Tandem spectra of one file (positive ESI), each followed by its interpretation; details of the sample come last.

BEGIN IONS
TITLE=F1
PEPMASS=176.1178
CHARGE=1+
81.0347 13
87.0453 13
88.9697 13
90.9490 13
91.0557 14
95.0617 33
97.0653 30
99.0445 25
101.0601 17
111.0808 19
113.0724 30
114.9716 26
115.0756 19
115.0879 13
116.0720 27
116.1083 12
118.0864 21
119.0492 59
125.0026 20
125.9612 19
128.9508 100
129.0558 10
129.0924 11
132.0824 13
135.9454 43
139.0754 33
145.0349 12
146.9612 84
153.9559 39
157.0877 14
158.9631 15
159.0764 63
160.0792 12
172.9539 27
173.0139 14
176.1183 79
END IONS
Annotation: Tentative composition C10H14N3+. A better scan would help confirm this. Much of the strong signal is not assigned to this ion. Elutes at 32 s.

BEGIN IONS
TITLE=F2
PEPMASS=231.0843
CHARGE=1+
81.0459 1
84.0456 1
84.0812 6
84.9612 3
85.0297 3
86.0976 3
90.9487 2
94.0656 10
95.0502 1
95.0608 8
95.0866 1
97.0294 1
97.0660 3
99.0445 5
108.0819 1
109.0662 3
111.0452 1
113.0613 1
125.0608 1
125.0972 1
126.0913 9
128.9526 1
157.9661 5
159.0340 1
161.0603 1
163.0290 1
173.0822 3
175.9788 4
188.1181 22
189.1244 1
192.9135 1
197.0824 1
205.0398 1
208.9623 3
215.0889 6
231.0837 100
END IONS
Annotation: By mass alone: 126.0913 C7H12NO+, 95.0608 C5H7N2+, 94.0656 C6H8N+. Elutes at 32 s.

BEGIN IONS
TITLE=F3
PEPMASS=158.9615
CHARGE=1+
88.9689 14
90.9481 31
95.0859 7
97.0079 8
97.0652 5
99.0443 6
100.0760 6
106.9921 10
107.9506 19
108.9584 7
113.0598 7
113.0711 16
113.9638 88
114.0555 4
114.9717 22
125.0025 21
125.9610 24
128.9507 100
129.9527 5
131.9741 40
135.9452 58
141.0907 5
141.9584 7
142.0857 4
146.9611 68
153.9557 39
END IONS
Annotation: Reads as inorganic or metal-containing ion. Elutes at 31 s.

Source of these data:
Listed for the study as a whole: Homo sapiens, environmental samples
Acquired on: Orbitrap (Q-Exactive)
Preparation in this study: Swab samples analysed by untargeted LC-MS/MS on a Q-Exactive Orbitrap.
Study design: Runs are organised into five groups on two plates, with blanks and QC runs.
Material: swab
Accession: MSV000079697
